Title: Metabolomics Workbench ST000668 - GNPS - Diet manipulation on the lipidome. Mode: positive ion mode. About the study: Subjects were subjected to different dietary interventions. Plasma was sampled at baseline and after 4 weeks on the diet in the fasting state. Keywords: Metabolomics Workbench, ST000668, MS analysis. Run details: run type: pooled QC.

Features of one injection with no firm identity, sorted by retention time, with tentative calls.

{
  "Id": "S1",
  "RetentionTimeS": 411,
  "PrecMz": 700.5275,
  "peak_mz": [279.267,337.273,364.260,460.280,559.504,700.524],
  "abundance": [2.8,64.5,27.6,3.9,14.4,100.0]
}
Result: Tentatively the lipid PE O-34:3 (C39H74NO7P, [M+H]+).
Assigned peaks: 700.524: C39H75NO7P+ (precursor); 559.504: C37H67O3+ (C2H8NO4P lost); 460.280: C23H43NO6P+; 364.260: C18H39NO4P+; 337.273: C21H37O3+; 279.267: C19H35O+

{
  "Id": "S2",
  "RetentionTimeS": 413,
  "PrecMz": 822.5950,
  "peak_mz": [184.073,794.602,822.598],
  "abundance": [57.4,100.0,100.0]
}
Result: Ion C47H85NO8P+, likely [M+H]+ of C47H84NO8P; structure open.
Assigned peaks: 822.598: C47H85NO8P+ (precursor); 794.602: C46H85NO7P+ (CO lost); 184.073: C5H15NO4P+

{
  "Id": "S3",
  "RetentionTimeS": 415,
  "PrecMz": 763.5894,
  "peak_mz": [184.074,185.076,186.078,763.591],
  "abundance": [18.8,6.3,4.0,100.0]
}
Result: Best ion formula, uncertain: C41H84N2O8P+.
Assigned peaks: 763.591: C41H84N2O8P+ (precursor); 184.074: C5H15NO4P+

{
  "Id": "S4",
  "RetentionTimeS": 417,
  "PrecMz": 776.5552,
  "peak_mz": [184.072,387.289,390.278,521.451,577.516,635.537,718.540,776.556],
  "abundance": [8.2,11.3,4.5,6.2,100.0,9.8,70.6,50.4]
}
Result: Best ion formula, uncertain: C45H79NO7P+.
Assigned peaks: 776.556: C45H79NO7P+ (precursor); 577.516: C37H69O4+ (C8H10NO3P lost); 387.289: C25H39O3+; 184.072: C5H15NO4P+

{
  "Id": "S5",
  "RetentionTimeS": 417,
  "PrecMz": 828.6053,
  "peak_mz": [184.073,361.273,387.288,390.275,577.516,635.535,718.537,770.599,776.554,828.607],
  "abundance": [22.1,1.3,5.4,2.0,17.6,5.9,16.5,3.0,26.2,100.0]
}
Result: Tentatively the lipid PC 38:3;O (C46H86NO9P, [M+H]+).
Assigned peaks: 828.607: C46H87NO9P+ (precursor); 776.554: C45H79NO7P+ (CH8O2 lost); 718.537: C39H77NO8P+ (C7H10O lost); 577.516: C37H69O4+; 390.275: C20H41NO4P+; 387.288: C25H39O3+; 361.273: C23H37O3+; 184.073: C5H15NO4P+

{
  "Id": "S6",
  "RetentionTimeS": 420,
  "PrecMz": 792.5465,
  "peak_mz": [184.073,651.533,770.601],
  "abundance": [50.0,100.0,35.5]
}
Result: Best ion formula, uncertain: C45H79NO8P+.
Assigned peaks: 651.533: C43H71O4+ (C2H8NO4P lost); 184.073: C5H15NO4P+

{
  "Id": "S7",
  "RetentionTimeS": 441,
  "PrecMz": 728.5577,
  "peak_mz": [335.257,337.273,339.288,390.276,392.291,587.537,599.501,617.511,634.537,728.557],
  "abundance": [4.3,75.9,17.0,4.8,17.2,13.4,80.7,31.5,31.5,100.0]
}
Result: Likely the lipid PE O-36:3 (C41H78NO7P, [M+H]+).
Assigned peaks: 728.557: C41H79NO7P+ (precursor); 599.501: C39H67O4+ (C2H12NO3P lost); 587.537: C39H71O3+ (C2H8NO4P lost); 392.291: C20H43NO4P+; 339.288: C21H39O3+; 337.273: C21H37O3+; 335.257: C21H35O3+

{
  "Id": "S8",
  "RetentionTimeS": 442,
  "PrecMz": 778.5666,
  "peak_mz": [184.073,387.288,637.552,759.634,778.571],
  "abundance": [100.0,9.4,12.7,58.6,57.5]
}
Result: Best ion formula, uncertain: C45H79NO7P+. The selected precursor is its M+2 isotope peak.

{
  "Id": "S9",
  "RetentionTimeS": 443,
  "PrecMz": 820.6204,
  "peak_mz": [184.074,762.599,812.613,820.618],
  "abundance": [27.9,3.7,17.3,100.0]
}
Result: Ion C48H87NO7P+, likely [M+H]+ of C48H86NO7P; structure open.
Assigned peaks: 820.618: C48H87NO7P+ (precursor); 184.074: C5H15NO4P+

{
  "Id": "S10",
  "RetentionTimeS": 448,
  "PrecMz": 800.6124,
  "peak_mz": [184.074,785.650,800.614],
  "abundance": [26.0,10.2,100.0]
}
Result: Ion C45H87NO8P+, likely [M+H]+ of C45H86NO8P; structure open.
Assigned peaks: 800.614: C45H87NO8P+ (precursor); 184.074: C5H15NO4P+

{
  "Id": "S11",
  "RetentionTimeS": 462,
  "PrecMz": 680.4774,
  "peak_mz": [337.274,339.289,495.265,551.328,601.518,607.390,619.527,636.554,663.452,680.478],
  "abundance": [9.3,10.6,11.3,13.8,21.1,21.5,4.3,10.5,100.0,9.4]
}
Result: Best ion formula, uncertain: C42H67NO4P+.
Assigned peaks: 680.478: C42H67NO4P+ (precursor); 663.452: C42H64O4P+ (NH3 lost); 607.390: C38H56O4P+ (C4H11N lost); 601.518: C42H67NO+•; 551.328: C34H48O4P+ (C8H19N lost); 495.265: C30H40O4P+ (C12H27N lost)

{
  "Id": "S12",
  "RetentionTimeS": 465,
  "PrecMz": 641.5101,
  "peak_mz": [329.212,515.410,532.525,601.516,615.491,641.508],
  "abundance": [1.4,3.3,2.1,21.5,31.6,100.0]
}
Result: Ion C39H70NaO5+, likely [M+Na]+ of C39H70O5; structure open. This scan alone may not settle the call.
Assigned peaks: 641.508: C39H70NaO5+ (precursor); 615.491: C37H68NaO5+ (C2H2 lost); 515.410: C33H55O4+ (C6H15NaO lost); 329.212: C21H29O3+

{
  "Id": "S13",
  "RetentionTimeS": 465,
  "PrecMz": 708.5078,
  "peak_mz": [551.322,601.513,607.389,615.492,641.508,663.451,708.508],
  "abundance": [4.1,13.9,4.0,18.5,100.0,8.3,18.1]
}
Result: Candidate ion formulas, none certain: C37H76NO7P2+ 0.10.

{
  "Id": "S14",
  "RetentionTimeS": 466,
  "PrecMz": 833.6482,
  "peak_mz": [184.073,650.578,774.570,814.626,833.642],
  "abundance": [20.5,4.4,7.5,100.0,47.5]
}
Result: Likely the lipid SM 42:3;O2 (C47H91N2O6P, [M+Na]+). Another ion of the same compound would help confirm this.

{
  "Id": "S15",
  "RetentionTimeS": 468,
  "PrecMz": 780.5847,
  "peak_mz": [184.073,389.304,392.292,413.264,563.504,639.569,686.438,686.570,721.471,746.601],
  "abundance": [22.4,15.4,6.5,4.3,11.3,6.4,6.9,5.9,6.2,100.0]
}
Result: Best ion formula, uncertain: C45H83NO7P+.

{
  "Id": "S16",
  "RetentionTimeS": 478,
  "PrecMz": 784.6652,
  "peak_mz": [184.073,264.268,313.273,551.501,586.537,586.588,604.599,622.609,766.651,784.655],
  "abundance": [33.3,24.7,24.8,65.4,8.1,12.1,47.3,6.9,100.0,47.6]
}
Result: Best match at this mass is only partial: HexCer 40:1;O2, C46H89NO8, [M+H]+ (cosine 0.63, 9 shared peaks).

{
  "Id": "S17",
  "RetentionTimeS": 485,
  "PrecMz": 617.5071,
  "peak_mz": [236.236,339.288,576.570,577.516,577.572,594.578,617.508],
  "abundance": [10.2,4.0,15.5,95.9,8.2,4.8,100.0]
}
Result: Best ion formula, uncertain: C37H70NaO5+.

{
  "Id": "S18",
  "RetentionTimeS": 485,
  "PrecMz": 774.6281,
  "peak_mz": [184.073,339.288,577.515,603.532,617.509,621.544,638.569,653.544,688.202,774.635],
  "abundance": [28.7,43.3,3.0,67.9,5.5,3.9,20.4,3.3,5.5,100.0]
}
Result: Tentatively the lipid PE O-39:1 (C44H88NO7P, [M+H]+).
Assigned peaks: 774.635: C44H89NO7P+ (precursor); 653.544: C36H78O7P+ (C8H11N lost); 577.515: C37H69O4+ (C7H20NO3P lost); 339.288: C21H39O3+; 184.073: C5H15NO4P+

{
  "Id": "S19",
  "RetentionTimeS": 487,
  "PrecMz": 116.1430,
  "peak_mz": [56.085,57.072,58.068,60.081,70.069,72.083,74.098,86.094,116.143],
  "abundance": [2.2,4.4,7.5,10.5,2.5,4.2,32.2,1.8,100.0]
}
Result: Best ion formula, uncertain: C7H18N+.

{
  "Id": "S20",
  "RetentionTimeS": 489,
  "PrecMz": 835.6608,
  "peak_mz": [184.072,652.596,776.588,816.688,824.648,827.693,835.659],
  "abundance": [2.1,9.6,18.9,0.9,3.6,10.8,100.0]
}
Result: Ion C47H93N2NaO6P+, likely [M+Na]+ of C47H93N2O6P; structure open.
Assigned peaks: 835.659: C47H93N2NaO6P+ (precursor); 776.588: C44H84NNaO6P+ (C3H9N lost)

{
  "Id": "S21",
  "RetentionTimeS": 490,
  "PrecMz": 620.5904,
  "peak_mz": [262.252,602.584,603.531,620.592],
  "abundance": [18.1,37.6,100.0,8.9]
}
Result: Ion formula C40H78NO3+; adduct and structure open. Much of the strong signal is not assigned to this ion.

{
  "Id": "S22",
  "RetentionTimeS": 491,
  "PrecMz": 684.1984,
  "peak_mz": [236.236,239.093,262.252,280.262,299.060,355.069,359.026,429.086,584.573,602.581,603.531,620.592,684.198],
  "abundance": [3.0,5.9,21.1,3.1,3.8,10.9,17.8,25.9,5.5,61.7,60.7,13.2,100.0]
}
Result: Likely siloxane background ion. This scan alone may not settle the call.

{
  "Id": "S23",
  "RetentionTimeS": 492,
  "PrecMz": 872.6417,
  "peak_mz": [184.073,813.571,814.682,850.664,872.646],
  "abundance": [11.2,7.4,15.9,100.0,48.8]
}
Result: Best ion formula, uncertain: C50H92NNaO7P+. Another ion of the same compound would help confirm this. Much of the strong signal is not assigned to this ion.

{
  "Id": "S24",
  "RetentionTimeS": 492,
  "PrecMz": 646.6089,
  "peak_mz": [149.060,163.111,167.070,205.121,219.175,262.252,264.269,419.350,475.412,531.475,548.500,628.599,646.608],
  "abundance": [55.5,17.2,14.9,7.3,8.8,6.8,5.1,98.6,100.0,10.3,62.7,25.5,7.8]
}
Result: Best ion formula, uncertain: C42H80NO3+.
Assigned peaks: 646.608: C42H80NO3+ (precursor); 628.599: C42H78NO2+ (H2O lost); 548.500: C35H66NO3+ (C7H14 lost); 531.475: C35H63O3+ (C7H17N lost); 475.412: C31H55O3+ (C11H25N lost); 419.350: C27H47O3+; 264.269: C18H34N+; 262.252: C18H32N+; 219.175: C15H23O+; 167.070: C9H11O3+; 163.111: C11H15O+; 149.060: C9H9O2+

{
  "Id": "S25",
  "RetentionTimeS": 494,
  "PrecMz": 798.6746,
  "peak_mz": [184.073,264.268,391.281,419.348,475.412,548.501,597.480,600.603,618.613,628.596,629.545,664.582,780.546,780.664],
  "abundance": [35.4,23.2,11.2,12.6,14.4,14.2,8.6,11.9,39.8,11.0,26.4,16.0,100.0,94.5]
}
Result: Neutral losses: H2O to 780.664, C6H12O6 to 618.613.

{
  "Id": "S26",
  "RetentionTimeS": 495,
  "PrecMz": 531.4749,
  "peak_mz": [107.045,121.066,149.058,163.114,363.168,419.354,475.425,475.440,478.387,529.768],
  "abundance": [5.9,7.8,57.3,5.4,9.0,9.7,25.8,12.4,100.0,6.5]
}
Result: Ion formula C35H63O3+; adduct and structure open. Another ion of the same compound would help confirm this. Much of the strong signal is not assigned to this ion.

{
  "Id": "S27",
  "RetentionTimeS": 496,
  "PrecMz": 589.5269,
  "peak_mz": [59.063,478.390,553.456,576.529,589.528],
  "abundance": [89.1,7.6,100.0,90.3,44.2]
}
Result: Ion formula C37H69N2O3+; adduct and structure open. Another ion of the same compound would help confirm this. Much of the strong signal is not assigned to this ion.

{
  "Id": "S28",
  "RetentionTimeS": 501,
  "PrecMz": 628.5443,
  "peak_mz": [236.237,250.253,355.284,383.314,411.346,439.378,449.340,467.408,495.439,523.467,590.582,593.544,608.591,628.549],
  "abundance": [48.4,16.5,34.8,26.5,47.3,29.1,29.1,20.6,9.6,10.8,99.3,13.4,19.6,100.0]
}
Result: Ion formula C37H74NO6+; adduct and structure open.
Assigned peaks: 628.549: C37H74NO6+ (precursor); 495.439: C31H59O4+ (C6H15NO2 lost); 467.408: C29H55O4+ (C8H19NO2 lost); 439.378: C27H51O4+ (C10H23NO2 lost); 411.346: C25H47O4+; 383.314: C23H43O4+; 355.284: C21H39O4+; 250.253: C17H32N+; 236.237: C16H30N+

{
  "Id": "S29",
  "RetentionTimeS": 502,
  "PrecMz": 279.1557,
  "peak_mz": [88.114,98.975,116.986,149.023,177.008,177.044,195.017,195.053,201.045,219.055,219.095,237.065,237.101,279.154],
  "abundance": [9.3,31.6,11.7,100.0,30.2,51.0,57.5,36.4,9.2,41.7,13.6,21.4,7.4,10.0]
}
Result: Best ion formula, uncertain: C16H23O4+. This scan alone may not settle the call. Much of the strong signal is not assigned to this ion.
